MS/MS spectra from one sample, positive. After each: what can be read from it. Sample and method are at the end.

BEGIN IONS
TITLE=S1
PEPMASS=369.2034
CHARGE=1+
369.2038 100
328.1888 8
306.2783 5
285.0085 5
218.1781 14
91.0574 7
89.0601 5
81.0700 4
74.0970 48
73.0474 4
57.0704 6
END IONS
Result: Tentative composition C21H30NaO4+. A better scan would help confirm this. It comes off at 7.1 min.

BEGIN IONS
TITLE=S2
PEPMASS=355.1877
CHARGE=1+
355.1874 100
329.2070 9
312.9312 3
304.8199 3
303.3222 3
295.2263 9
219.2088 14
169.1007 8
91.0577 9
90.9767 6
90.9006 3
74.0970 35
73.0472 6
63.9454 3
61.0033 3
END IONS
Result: The ion is C20H28NaO4+. A better scan would help confirm this. It comes off at 7.1 min.

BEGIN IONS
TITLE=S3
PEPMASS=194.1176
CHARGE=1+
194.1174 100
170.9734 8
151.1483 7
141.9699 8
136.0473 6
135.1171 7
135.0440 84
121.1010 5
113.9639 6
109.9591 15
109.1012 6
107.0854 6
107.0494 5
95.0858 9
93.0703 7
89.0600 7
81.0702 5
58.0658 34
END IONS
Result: Likely formula C11H15NO2 ([M+H]+, ion C11H16NO2+). Estimated probability 0.78. It comes off at 7.1 min.

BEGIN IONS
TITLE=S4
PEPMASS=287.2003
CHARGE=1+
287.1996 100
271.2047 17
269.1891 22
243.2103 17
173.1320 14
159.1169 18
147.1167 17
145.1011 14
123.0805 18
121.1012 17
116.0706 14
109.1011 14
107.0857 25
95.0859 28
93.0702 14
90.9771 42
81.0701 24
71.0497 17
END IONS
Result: The ion is C19H27O2+. Estimated probability 0.98. It comes off at 7.1 min.

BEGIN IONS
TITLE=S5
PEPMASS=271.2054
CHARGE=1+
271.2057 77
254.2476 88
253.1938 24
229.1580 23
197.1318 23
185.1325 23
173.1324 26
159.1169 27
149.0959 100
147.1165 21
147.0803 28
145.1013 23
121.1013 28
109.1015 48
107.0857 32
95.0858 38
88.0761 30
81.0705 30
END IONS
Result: Tentative composition C19H27O+. Estimated probability 0.79. It comes off at 7.1 min.

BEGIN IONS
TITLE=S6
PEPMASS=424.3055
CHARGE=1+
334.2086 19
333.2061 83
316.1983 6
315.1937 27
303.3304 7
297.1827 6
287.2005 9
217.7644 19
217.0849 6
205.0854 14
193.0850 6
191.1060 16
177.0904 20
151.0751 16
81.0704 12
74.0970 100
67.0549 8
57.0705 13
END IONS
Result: Tentative composition C24H42NO5+. Estimated probability 0.74. It comes off at 7.2 min.

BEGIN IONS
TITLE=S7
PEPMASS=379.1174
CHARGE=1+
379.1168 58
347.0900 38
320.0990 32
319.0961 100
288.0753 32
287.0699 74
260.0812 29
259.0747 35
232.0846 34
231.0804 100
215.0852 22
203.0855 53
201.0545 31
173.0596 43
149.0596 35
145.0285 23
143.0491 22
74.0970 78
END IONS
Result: Tentative composition C22H19O6+. Estimated probability 0.82. It comes off at 7.2 min.

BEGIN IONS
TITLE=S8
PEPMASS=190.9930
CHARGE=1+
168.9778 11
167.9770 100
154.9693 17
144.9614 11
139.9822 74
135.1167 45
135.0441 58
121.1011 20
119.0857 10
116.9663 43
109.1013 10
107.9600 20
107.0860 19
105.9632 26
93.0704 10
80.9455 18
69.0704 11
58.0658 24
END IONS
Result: Reads as inorganic or metal-containing ion. Estimated probability 0.80. It comes off at 7.2 min.

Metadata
Source given for the study: environmental samples
Acquired on: Q Exactive HF
Preparation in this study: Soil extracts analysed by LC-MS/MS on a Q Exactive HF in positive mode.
Material: forest soil
Method: positive mode LC-MS/MS, Q Exactive HF
Setting: forest
Project: Tuebingen Forest Soil Meta-Metabolome
